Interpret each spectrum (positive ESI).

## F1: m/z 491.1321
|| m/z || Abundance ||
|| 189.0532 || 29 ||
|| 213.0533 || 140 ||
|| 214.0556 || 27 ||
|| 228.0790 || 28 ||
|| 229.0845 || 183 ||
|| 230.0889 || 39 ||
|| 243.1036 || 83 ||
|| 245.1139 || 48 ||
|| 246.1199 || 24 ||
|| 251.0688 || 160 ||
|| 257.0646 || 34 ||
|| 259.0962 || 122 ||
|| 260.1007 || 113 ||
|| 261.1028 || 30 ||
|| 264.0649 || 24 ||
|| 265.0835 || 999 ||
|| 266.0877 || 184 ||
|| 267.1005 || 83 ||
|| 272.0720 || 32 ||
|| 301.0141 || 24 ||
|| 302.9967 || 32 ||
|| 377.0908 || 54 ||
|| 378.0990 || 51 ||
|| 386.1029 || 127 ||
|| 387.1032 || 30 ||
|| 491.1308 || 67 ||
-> Ion formula probably C25H24NaO9+. It comes off at 900 s.
Annotated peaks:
  213.0533 C11H10NaO3+
  229.0845 C12H14NaO3+
  251.0688 C14H12NaO3+
  259.0962 C15H15O4+
  265.0835 C15H14NaO3+
  267.1005 C15H16NaO3+
  491.1308 C25H24NaO9+ (precursor)

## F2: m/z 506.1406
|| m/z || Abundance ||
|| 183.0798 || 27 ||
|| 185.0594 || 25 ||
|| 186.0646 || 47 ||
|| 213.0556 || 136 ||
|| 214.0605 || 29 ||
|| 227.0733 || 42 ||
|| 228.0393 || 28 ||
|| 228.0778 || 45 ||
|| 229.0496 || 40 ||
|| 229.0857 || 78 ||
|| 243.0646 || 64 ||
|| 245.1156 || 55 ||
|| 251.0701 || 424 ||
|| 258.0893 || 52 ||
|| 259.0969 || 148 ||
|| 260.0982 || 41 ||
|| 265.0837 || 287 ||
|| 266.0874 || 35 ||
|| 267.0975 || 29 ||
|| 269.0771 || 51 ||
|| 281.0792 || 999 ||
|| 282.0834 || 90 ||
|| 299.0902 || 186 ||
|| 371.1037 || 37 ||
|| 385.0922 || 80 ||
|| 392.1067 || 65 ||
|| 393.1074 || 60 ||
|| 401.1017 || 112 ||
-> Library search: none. Ranked ion formulas (unconfirmed): C18H30NNaO12P+, score 0.16. It comes off at 898 s.

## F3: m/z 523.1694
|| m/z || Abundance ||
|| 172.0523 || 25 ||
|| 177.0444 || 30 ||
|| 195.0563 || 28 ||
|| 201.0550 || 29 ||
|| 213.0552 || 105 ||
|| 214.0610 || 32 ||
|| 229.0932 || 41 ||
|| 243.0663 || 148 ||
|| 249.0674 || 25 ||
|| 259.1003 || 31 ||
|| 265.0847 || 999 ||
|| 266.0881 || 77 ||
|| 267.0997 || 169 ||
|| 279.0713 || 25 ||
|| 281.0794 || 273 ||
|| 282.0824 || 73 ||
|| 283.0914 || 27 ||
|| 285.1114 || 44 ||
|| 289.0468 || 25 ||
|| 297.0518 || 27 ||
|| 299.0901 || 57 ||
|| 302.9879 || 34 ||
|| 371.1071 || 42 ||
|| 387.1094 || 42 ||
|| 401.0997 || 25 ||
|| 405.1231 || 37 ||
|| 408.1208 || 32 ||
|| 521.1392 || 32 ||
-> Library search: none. Ranked ion formulas (unconfirmed): C25H28N2NaO9+, score 0.16. It comes off at 899 s.

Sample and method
Source: Citrus sinensis
Mass spectrometer: maXis 4G
Preparation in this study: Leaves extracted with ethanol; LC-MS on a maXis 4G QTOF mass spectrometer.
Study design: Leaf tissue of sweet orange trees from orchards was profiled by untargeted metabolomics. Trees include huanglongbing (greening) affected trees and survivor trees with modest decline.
Material: leaf
Extract: ethanol
Method: maXis 4G LC-MS
Project: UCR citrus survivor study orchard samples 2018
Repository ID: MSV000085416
